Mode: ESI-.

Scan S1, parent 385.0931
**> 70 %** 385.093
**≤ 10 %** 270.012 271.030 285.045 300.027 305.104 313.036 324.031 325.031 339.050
Tentative composition C20H17O8-. CE 50.

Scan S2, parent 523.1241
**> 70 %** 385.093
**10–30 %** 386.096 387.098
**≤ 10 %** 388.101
Ion C27H23O11-, likely [M-H]- of C27H24O11; structure open. A better scan would help confirm this.
Peak assignments: 385.093 = C20H17O8-

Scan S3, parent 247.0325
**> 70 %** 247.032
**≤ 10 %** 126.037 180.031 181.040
Likely Fludioxonil, N#Cc1c[nH]cc1-c1cccc2c1OC(F)(F)O2 (C12H6F2N2O2, [M-H]-). CE 50.

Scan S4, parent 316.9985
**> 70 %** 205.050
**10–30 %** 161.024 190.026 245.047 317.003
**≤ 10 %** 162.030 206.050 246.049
Tentative composition C13H11Cl2O5-. CE 50.
Peak assignments: 317.003 = precursor; 205.050 = C11H9O4-; 190.026 = C10H6O4-•; 161.024 = C9H5O3-
Chance of each structure for C13H12Cl2O5 [M-H]-: Dichlorodiaportin, COc1cc(O)c2c(=O)oc(CC(O)C(Cl)Cl)cc2c1: 46%; none of these: 54%

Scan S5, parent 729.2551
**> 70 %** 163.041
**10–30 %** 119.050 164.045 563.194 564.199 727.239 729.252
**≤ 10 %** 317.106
Tentative composition C40H41O13-. CE 50.
Peak assignments: 729.252 = precursor; 564.199 = C31H32O10-•; 563.194 = C31H31O10-; 163.041 = C9H7O3-; 119.050 = C8H7O-
Chance of each structure for C40H42O13 [M-H]-: COc1cc(C2OC(c3cc(OC)c(O)c(OC)c3)C(COC(O)C=Cc3ccc(O)cc3)C2COC(=O)C=Cc2ccc(O)cc2)cc(OC)c1O: 20%; none of these: 80%

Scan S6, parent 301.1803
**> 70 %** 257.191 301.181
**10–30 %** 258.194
Ion C19H25O3-, likely [M-H]- of C19H26O3; structure open. CE 50.
Peak assignments: 301.181 = precursor; 257.191 = C18H25O- (CO2 lost)

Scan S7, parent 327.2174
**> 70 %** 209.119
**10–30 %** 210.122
Ion C18H31O5-, likely [M-H]- of C18H32O5; structure open. A better scan would help confirm this.
Peak assignments: 209.119 = C12H17O3-

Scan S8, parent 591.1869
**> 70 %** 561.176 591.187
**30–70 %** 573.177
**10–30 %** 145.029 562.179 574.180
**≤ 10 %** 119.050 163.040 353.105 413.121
Tentative composition C32H31O11-. CE 50.
Peak assignments: 591.187 = precursor; 573.177 = C32H29O10- (H2O lost); 561.176 = C31H29O10- (CH2O lost); 163.040 = C9H7O3-; 145.029 = C9H5O2-; 119.050 = C8H7O-

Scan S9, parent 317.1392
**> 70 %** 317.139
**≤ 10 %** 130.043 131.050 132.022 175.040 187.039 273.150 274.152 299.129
Likely Zearalenone, CC1CCCC(=O)CCCC=Cc2cc(O)cc(O)c2C(=O)O1 (C18H22O5, [M-H]-). CE 50.
Peak assignments: 317.139 = precursor; 299.129 = C18H19O4- (H2O lost); 273.150 = C17H21O3- (CO2 lost); 187.039 = C11H7O3-; 175.040 = C10H7O3-; 131.050 = C9H7O-; 130.043 = C9H6O-•
Chance of each structure for C18H22O5 [M-H]-: Zearalenone, CC1CCCC(=O)CCCC=Cc2cc(O)cc(O)c2C(=O)O1: 77%; CC1CCCC(=O)CCCC=Cc2c(O)cc(O)cc2C(=O)O1: 15%; CC(O)CCCC(=O)CCCC=Cc1cc2cc(O)c1c(=O)o2: 3%; none of these: 5%

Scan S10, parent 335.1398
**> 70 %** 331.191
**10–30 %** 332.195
Composition C20H19N2O3-; not identified further. A better scan would help confirm this. Some main peaks are unassigned, so the spectrum may be mixed.

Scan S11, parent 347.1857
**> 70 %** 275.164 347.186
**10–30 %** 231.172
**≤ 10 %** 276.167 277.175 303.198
Tentative composition C20H27O5-. CE 50.
Peak assignments: 347.186 = precursor; 303.198 = C19H27O3- (CO2 lost); 275.164 = C17H23O3- (C3H4O2 lost)

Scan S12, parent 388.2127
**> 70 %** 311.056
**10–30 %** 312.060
Tentative composition C22H30NO5-. Some main peaks are unassigned, so the spectrum may be mixed.

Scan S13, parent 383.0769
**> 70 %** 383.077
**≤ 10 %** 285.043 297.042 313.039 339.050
Tentative composition C20H15O8-. CE 50.
Peak assignments: 383.077 = precursor; 339.050 = C18H11O7- (C2H4O lost)

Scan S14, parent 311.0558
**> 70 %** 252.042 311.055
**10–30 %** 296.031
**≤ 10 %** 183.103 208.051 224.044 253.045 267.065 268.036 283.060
Ion C17H11O6-, likely [M-H]- of C17H12O6; structure open. CE 50.

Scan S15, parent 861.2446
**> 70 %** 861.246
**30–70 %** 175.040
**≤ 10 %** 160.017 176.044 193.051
Tentatively COc1cc(C=CC(=O)OCC2OC(COC(C)=O)(OC3OC(COC(C)=O)C(OC(C)=O)C(OC(C)=O)C3O)C(OC(=O)C=Cc3ccc(O)c(OC)c3)C2O)ccc1O or a related isomer (C40H46O21, [M-H]-). Likely class: Carboxylic acids and derivatives. CE 50.
Peak assignments: 861.246 = precursor; 193.051 = C10H9O4-; 175.040 = C10H7O3-
Chance of each structure for C40H46O21 [M-H]-: COc1cc(C=CC(=O)OCC2OC(COC(C)=O)(OC3OC(COC(C)=O)C(OC(C)=O)C(O)C3OC(C)=O)C(OC(=O)C=Cc3ccc(O)c(OC)c3)C2O)ccc1O: 12%; COc1cc(C=CC(=O)OCC2OC(COC(C)=O)(OC3OC(COC(C)=O)C(OC(C)=O)C(OC(C)=O)C3O)C(OC(=O)C=Cc3ccc(O)c(OC)c3)C2O)ccc1O: 10%; COc1cc(C=CC(=O)OCC2OC(COC(C)=O)(OC3OC(COC(C)=O)C(O)C(OC(C)=O)C3OC(C)=O)C(OC(=O)C=Cc3ccc(O)c(OC)c3)C2O)ccc1O: 9%; COc1cc(C=CC(=O)OCC2OC(CO)(OC3OC(COC(C)=O)C(OC(C)=O)C(OC(C)=O)C3OC(C)=O)C(OC(=O)C=Cc3ccc(O)c(OC)c3)C2O)ccc1O: 3%; none of these: 66%

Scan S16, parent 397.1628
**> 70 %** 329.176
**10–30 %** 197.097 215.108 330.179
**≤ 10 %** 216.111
Ion C21H26NaO6-, likely [M-H+HCOONa]- of C20H26O4; structure open. Another ion of the same compound would help confirm this.
Peak assignments: 329.176 = C20H25O4- (CHNaO2 lost); 215.108 = C14H15O2-; 197.097 = C14H13O-

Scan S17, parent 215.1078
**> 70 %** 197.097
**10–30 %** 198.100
Composition C14H15O2-; not identified further. Possibly formed in the source.
Peak assignments: 197.097 = C14H13O- (H2O lost)

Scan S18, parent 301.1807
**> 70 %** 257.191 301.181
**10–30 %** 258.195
Ion C19H25O3-, likely [M-H]- of C19H26O3; structure open. CE 50.
Peak assignments: 301.181 = precursor; 257.191 = C18H25O- (CO2 lost)

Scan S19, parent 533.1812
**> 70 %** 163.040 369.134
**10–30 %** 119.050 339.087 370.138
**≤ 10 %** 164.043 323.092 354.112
Tentative composition C30H29O9-. CE 50.
Peak assignments: 369.134 = C21H21O6-; 339.087 = C19H15O6-; 163.040 = C9H7O3-; 119.050 = C8H7O-

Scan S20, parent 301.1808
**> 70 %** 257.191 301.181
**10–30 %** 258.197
Ion C19H25O3-, likely [M-H]- of C19H26O3; structure open. CE 50.
Peak assignments: 301.181 = precursor; 257.191 = C18H25O- (CO2 lost)

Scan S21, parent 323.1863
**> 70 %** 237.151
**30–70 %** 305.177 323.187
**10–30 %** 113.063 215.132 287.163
Ion C18H27O5-, likely [M-H]- of C18H28O5; structure open. CE 50.

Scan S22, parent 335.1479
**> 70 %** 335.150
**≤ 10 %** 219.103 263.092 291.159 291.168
Tentative composition C18H23O6-. CE 50.

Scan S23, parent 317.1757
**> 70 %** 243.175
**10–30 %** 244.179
Ion C19H25O4-, likely [M-H]- of C19H26O4; structure open.
Peak assignments: 243.175 = C17H23O- (C2H2O3 lost)

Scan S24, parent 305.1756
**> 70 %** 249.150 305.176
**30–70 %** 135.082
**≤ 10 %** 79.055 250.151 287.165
A weak lead: FA 18:5;O2, C18H26O4, [M-H]-. CE 50.
Peak assignments: 305.176 = precursor; 287.165 = C18H23O3- (H2O lost); 249.150 = C15H21O3- (C3H4O lost); 135.082 = C9H11O-; 79.055 = C6H7-

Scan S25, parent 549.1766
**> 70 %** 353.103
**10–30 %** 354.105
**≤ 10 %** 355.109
Tentative composition C30H29O10-.
Peak assignments: 353.103 = C20H17O6-

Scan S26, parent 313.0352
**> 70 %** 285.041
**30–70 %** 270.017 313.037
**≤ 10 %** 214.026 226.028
Ion C16H9O7-, likely [M-H]- of C16H10O7; structure open. CE 50.
Peak assignments: 313.037 = precursor; 285.041 = C15H9O6- (CO lost)
Chance of each structure for C16H10O7 [M-H]-: 3-acetyl-1,2,5,8-tetrahydroxyanthracene-9,10-dione, CC(=O)c1cc2c(c(O)c1O)C(=O)c1c(O)ccc(O)c1C2=O: 17%; Gomphrenol, O=c1c(O)c(-c2ccc(O)cc2)oc2cc3c(c(O)c12)OCO3: 6%; 2-(1,3-benzodioxol-5-yl)-3,5,7-trihydroxychromen-4-one, O=c1c(O)c(-c2ccc3c(c2)OCO3)oc2cc(O)cc(O)c12: 4%; none of these: 73%

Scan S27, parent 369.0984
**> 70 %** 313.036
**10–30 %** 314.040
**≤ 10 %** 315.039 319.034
Ion C20H17O7-, likely [M-H]- of C20H18O7; structure open.
Peak assignments: 313.036 = C16H9O7- (C4H8 lost)
Chance of each structure for C20H18O7 [M-H]-: Gancaonin P, CC(C)=CCc1c(O)cc2oc(-c3ccc(O)c(O)c3)c(O)c(=O)c2c1O: 28%; none of these: 72%

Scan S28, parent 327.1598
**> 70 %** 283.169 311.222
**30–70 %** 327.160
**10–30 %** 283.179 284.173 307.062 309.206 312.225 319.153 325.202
Ion C20H23O4-, likely [M-H]- of C20H24O4; structure open.

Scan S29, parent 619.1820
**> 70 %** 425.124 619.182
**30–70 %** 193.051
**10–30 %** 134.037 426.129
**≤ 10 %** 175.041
Tentative composition C33H31O12-. CE 50.
Peak assignments: 619.182 = precursor; 425.124 = C23H21O8-; 193.051 = C10H9O4-; 175.041 = C10H7O3-; 134.037 = C8H6O2-•

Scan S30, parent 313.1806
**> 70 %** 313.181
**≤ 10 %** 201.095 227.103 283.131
Tentative composition C20H25O3-. CE 50.

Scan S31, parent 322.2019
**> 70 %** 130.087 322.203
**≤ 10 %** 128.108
Ion C18H28NO4-, likely [M-H]- of C18H29NO4; structure open. Likely class: Carboxylic acids and derivatives. CE 50.
Peak assignments: 322.203 = precursor; 130.087 = C6H12NO2-; 128.108 = C7H14NO-
Chance of each structure for C18H29NO4 [M-H]-: JA-L-Ile, CCC=CCC1C(=O)CCC1CC(=O)NC(C(=O)O)C(C)CC: 30%; CCC=CCC1C(=O)CCC1CC(=O)NC(CC(C)C)C(=O)O: 13%; none of these: 57%

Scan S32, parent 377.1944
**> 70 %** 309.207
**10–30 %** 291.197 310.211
Composition C19H30NaO6-; not identified further. Another ion of the same compound would help confirm this.
Peak assignments: 309.207 = C18H29O4- (CHNaO2 lost); 291.197 = C18H27O3- (CH3NaO3 lost)

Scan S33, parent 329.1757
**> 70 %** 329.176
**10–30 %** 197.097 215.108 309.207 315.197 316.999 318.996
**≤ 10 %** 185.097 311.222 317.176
Ion C20H25O4-, likely [M-H]- of C20H26O4; structure open.

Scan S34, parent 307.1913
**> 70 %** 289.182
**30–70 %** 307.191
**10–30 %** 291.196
Ion C18H27O4-, likely [M-H]- of C18H28O4; structure open. A better scan would help confirm this. CE 50.
Peak assignments: 307.191 = precursor; 289.182 = C18H25O3- (H2O lost)
